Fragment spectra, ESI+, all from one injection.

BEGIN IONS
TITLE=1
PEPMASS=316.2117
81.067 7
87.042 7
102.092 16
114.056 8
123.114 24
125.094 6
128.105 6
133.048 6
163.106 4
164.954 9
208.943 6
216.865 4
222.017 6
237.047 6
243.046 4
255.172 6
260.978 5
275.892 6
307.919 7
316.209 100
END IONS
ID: The ion is C16H30NO5+. A better scan would help confirm this. It comes off at 2.0 min.

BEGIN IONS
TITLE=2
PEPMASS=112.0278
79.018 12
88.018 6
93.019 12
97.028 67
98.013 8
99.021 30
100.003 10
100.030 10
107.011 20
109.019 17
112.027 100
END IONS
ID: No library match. No confident formula. It comes off at 2.0 min.

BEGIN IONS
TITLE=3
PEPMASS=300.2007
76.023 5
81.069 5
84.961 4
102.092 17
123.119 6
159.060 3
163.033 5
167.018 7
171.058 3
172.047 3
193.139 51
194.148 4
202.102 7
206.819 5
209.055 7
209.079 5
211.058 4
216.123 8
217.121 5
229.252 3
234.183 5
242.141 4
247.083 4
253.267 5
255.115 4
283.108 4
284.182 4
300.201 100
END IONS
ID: Ion formula probably C12H30NO7+. This spectrum alone may not be enough to confirm it. It comes off at 2.0 min.

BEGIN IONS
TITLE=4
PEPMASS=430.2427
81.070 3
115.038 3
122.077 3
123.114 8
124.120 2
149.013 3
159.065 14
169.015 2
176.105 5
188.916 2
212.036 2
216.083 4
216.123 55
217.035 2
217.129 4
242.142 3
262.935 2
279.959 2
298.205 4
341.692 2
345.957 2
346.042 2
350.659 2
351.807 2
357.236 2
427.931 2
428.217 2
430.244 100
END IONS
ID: [M+H]+ of C21H35NO8; best candidate, uncertain: COC(=O)CCC(=O)OCCN1C(C)(C)CC(OC(=O)CCC(=O)OC)CC1(C)C. Class: Carboxylic acids and derivatives. A better scan would help confirm this. It comes off at 2.3 min.
Annotated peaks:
  81.070 C6H9+
  115.038 C5H7O3+
  159.065 C7H11O4+
  176.105 C11H14NO+
  216.123 C10H18NO4+
  430.244 C21H36NO8+ (precursor)
Structure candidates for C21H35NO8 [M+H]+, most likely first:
  COC(=O)CCC(=O)OCCN1C(C)(C)CC(OC(=O)CCC(=O)OC)CC1(C)C (0.63)
  other (0.37)

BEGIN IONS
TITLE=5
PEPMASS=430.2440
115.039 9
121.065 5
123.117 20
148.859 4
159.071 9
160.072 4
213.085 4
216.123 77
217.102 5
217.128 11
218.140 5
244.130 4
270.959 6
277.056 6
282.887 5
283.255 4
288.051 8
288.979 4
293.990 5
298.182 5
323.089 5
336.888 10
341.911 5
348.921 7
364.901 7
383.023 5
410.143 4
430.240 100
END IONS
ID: [M+H]+ of C21H35NO8; best candidate, uncertain: COC(=O)CCC(=O)OCCN1C(C)(C)CC(OC(=O)CCC(=O)OC)CC1(C)C. Class: Carboxylic acids and derivatives. A better scan would help confirm this. It comes off at 2.3 min.
Annotated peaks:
  115.039 C5H7O3+
  121.065 C8H9O+
  123.117 C9H15+
  216.123 C10H18NO4+
  430.240 C21H36NO8+ (precursor)
Structure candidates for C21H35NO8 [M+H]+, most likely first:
  COC(=O)CCC(=O)OCCN1C(C)(C)CC(OC(=O)CCC(=O)OC)CC1(C)C (0.62)
  other (0.38)

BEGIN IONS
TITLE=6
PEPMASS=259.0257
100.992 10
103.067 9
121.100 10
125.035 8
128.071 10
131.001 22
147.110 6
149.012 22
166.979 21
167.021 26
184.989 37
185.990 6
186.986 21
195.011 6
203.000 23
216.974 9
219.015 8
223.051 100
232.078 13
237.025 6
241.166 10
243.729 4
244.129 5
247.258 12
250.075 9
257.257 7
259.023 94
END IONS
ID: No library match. No confident formula. It comes off at 2.4 min.

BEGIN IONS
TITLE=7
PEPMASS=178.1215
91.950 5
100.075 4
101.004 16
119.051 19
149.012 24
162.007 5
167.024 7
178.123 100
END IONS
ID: Ion formula probably C11H16NO+. A better scan would help confirm this. It comes off at 2.6 min.

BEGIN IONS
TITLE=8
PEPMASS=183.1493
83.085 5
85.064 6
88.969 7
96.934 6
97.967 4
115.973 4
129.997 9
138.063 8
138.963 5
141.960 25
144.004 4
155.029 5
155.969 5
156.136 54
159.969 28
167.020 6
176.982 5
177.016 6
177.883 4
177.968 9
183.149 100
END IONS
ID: The ion is C10H19N2O+. A better scan would help confirm this. It comes off at 2.6 min.

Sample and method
Species: Mus musculus
Instrument: Bruker impact HD (Q-TOF)
Study design: Untargeted metabolomics of maternal and fetal samples from mice at embryonic day 15.5 in a maternal immune stimulation (MIA) pregnancy model.
Time: embryonic day 15.5
Study: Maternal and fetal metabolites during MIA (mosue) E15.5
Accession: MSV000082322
